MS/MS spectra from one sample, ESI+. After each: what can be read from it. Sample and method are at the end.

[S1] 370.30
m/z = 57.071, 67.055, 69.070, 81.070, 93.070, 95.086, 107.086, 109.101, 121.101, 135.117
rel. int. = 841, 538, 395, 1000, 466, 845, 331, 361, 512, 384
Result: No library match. No formula scored well. By mass alone: 135.117 C10H15+, 121.101 C9H13+, 109.101 C8H13+, 107.086 C8H11+, 95.086 C7H11+, 93.070 C7H9+, 81.070 C6H9+, 69.070 C5H9+, 67.055 C5H7+, 57.071 C4H9+. RT = 4.2 min

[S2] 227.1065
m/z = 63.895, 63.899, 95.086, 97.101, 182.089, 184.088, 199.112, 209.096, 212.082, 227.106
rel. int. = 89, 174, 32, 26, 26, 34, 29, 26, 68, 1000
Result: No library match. No formula scored well. By mass alone: 95.086 C7H11+. RT = 4.4 min

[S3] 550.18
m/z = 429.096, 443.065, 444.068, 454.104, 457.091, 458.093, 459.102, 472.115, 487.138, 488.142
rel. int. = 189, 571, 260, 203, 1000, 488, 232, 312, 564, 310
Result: Ion formula probably C30H29O10+. The selected precursor is its M+1 isotope peak. RT = 4.5 min

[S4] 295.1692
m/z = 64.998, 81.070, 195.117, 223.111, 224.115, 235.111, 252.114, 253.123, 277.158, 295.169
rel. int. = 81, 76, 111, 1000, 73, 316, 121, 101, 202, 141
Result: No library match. No formula scored well. By mass alone: 81.070 C6H9+. RT = 5.3 min

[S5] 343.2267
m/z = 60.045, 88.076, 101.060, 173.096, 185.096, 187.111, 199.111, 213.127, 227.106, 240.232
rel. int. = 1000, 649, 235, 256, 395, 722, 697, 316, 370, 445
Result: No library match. No formula scored well. By mass alone: 101.060 C5H9O2+, 88.076 C4H10NO+, 60.045 C2H6NO+. RT = 5.3 min

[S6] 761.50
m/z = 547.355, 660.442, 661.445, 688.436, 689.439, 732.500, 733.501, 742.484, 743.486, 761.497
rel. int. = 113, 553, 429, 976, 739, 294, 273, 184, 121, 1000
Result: Tentatively Ternatin, CCC(C)C1NC(=O)C(C(O)C(C)C)NC(=O)C(C)N(C)C(=O)C(C)N(C)C(=O)C(CC(C)C)NC(=O)C(CC(C)C)N(C)C(=O)C(C)N(C)C1=O or a related isomer (C37H67N7O8, [M+Na]+). The selected precursor is its M+1 isotope peak. RT = 5.4 min

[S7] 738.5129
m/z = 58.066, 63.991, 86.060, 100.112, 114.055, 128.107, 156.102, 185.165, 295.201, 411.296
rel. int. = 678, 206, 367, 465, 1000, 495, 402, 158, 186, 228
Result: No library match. No formula scored well. By mass alone: 156.102 C8H14NO2+, 128.107 C7H14NO+, 114.055 C5H8NO2+, 100.112 C6H14N+, 86.060 C4H8NO+, 58.066 C3H8N+. RT = 5.4 min

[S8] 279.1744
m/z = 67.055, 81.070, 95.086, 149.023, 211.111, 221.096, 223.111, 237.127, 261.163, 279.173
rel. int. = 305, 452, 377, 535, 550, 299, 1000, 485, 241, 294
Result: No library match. No formula scored well. By mass alone: 95.086 C7H11+, 81.070 C6H9+, 67.055 C5H7+. RT = 5.4 min

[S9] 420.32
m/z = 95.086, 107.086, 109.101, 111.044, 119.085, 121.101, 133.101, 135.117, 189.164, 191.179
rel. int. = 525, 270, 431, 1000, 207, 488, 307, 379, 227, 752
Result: Ion formula probably C26H43O4+. The selected precursor is its M+1 isotope peak. RT = 5.6 min

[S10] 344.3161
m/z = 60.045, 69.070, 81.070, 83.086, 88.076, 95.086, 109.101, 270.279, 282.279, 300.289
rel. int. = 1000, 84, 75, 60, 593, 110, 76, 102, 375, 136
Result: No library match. No formula scored well. By mass alone: 109.101 C8H13+, 95.086 C7H11+, 88.076 C4H10NO+, 83.086 C6H11+, 81.070 C6H9+, 69.070 C5H9+, 60.045 C2H6NO+. RT = 5.6 min

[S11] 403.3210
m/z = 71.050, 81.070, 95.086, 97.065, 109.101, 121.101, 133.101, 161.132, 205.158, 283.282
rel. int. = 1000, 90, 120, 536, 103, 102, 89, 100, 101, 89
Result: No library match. No formula scored well. By mass alone: 161.132 C12H17+, 133.101 C10H13+, 121.101 C9H13+, 109.101 C8H13+, 97.065 C6H9O+, 95.086 C7H11+, 81.070 C6H9+, 71.050 C4H7O+. RT = 5.7 min

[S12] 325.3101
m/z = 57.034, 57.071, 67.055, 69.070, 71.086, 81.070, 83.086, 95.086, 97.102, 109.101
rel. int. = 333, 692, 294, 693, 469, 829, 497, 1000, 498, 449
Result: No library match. No formula scored well. By mass alone: 109.101 C8H13+, 97.102 C7H13+, 95.086 C7H11+, 83.086 C6H11+, 81.070 C6H9+, 71.086 C5H11+, 69.070 C5H9+, 67.055 C5H7+. RT = 5.7 min

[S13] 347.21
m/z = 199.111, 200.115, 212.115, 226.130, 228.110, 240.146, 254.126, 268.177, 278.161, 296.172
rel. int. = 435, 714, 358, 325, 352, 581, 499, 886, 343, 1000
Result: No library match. No formula scored well. RT = 5.8 min

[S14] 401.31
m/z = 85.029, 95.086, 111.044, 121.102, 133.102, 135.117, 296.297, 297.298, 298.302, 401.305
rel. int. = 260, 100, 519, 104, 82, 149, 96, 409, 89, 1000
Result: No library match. No formula scored well. By mass alone: 135.117 C10H15+, 133.102 C10H13+, 121.102 C9H13+, 111.044 C6H7O2+, 95.086 C7H11+, 85.029 C4H5O2+. RT = 5.9 min

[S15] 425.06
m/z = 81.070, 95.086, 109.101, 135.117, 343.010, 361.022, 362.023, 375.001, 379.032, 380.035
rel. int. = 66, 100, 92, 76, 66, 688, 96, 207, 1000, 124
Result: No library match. No formula scored well. By mass alone: 135.117 C10H15+, 109.101 C8H13+, 95.086 C7H11+, 81.070 C6H9+. RT = 6.1 min

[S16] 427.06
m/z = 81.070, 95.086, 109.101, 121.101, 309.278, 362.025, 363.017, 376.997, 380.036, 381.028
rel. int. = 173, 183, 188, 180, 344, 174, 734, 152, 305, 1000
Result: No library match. No formula scored well. By mass alone: 121.101 C9H13+, 109.101 C8H13+, 95.086 C7H11+, 81.070 C6H9+. RT = 6.1 min

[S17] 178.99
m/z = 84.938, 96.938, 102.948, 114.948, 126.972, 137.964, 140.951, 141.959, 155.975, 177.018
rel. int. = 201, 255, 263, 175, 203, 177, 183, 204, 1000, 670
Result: Reads as inorganic or metal-containing ion. RT = 6.2 min

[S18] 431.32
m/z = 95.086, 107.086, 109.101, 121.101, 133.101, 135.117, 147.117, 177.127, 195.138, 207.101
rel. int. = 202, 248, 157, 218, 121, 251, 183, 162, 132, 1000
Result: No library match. No formula scored well. By mass alone: 147.117 C11H15+, 135.117 C10H15+, 133.101 C10H13+, 121.101 C9H13+, 109.101 C8H13+, 107.086 C8H11+, 95.086 C7H11+. RT = 6.3 min

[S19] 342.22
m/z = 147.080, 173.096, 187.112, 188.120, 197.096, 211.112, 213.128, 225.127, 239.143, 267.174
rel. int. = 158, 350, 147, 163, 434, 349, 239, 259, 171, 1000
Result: Reads as calcium adduct ion (CaC16H34N2O3+). RT = 6.4 min

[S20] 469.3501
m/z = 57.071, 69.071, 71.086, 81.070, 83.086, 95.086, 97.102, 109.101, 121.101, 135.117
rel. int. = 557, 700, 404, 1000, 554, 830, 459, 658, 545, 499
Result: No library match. No formula scored well. By mass alone: 135.117 C10H15+, 121.101 C9H13+, 109.101 C8H13+, 97.102 C7H13+, 95.086 C7H11+, 83.086 C6H11+, 81.070 C6H9+, 71.086 C5H11+, 69.071 C5H9+. RT = 7.4 min

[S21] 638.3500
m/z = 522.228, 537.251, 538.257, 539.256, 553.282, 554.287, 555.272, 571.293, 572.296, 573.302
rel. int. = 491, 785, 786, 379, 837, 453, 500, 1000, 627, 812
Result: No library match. No formula scored well. RT = 7.7 min

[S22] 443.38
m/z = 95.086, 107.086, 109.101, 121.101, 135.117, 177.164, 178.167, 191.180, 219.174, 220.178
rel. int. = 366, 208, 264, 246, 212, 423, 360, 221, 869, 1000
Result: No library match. No formula scored well. By mass alone: 135.117 C10H15+, 121.101 C9H13+, 109.101 C8H13+, 107.086 C8H11+, 95.086 C7H11+. RT = 7.7 min

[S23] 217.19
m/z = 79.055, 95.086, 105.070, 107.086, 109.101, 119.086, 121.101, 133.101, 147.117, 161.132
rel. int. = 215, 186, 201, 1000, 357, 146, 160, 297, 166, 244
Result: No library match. No formula scored well. RT = 7.7 min

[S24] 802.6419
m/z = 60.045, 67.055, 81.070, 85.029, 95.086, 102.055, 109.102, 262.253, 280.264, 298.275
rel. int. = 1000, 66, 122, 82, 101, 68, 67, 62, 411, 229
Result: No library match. No formula scored well. By mass alone: 109.102 C8H13+, 102.055 C4H8NO2+, 95.086 C7H11+, 85.029 C4H5O2+, 81.070 C6H9+. RT = 7.9 min

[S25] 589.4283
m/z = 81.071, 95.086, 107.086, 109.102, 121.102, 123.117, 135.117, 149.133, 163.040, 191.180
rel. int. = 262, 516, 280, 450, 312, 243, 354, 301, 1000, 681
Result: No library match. No formula scored well. By mass alone: 149.133 C11H17+, 135.117 C10H15+, 123.117 C9H15+, 121.102 C9H13+. RT = 7.9 min

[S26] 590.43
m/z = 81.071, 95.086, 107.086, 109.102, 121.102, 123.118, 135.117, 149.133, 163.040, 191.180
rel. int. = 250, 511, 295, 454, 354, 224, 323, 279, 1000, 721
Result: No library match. No formula scored well. By mass alone: 149.133 C11H17+, 135.117 C10H15+, 123.118 C9H15+, 121.102 C9H13+. RT = 7.9 min

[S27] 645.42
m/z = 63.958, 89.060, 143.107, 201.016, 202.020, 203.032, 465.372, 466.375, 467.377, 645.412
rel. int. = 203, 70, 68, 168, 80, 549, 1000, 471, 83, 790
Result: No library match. No formula scored well. By mass alone: 143.107 C8H15O2+, 89.060 C4H9O2+. RT = 8.0 min

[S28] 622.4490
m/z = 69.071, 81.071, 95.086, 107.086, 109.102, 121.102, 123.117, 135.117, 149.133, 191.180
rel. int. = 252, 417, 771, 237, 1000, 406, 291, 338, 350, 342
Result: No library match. No formula scored well. By mass alone: 149.133 C11H17+, 135.117 C10H15+, 123.117 C9H15+, 121.102 C9H13+, 109.102 C8H13+, 107.086 C8H11+, 95.086 C7H11+. RT = 8.0 min

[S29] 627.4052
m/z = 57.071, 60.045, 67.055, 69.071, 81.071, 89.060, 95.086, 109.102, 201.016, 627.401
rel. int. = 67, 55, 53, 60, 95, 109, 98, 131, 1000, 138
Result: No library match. No formula scored well. By mass alone: 109.102 C8H13+, 95.086 C7H11+, 81.071 C6H9+, 69.071 C5H9+. RT = 8.1 min

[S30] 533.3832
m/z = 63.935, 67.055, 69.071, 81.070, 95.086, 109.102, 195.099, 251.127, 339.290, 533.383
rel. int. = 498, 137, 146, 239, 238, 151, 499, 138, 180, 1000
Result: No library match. No formula scored well. By mass alone: 109.102 C8H13+, 95.086 C7H11+, 81.070 C6H9+, 69.071 C5H9+, 67.055 C5H7+. RT = 8.1 min

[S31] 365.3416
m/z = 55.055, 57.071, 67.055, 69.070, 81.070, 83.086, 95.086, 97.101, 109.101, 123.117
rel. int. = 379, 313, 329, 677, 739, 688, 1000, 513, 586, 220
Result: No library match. No formula scored well. By mass alone: 123.117 C9H15+, 109.101 C8H13+, 97.101 C7H13+, 95.086 C7H11+, 83.086 C6H11+, 81.070 C6H9+, 69.070 C5H9+, 67.055 C5H7+. RT = 8.2 min

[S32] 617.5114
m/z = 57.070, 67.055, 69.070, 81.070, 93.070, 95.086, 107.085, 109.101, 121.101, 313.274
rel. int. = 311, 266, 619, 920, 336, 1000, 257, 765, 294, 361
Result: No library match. No formula scored well. By mass alone: 121.101 C9H13+, 109.101 C8H13+, 107.085 C8H11+, 95.086 C7H11+, 93.070 C7H9+, 81.070 C6H9+, 69.070 C5H9+, 67.055 C5H7+, 57.070 C4H9+. RT = 8.2 min

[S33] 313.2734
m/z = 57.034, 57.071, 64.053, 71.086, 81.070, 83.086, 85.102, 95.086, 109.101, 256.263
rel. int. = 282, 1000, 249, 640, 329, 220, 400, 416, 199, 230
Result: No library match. No formula scored well. By mass alone: 109.101 C8H13+, 95.086 C7H11+, 85.102 C6H13+, 83.086 C6H11+, 81.070 C6H9+, 71.086 C5H11+. RT = 8.2 min

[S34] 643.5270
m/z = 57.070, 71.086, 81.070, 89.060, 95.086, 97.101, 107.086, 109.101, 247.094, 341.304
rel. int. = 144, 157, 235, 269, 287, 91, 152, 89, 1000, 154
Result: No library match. No formula scored well. By mass alone: 109.101 C8H13+, 107.086 C8H11+, 97.101 C7H13+, 95.086 C7H11+, 89.060 C4H9O2+, 81.070 C6H9+, 71.086 C5H11+, 57.070 C4H9+. RT = 8.3 min

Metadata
Organism or sample type: Euphorbiaceae
Instrument: Q-Exactive Plus
Preparation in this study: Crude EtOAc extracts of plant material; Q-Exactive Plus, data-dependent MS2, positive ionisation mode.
Material: plant crude extract
Extract: ethyl acetate
Setting: New Caledonia
Method: Q-Exactive Plus, ddMS2, positive mode
Project: New Caledonian Euphorbiaceae part1
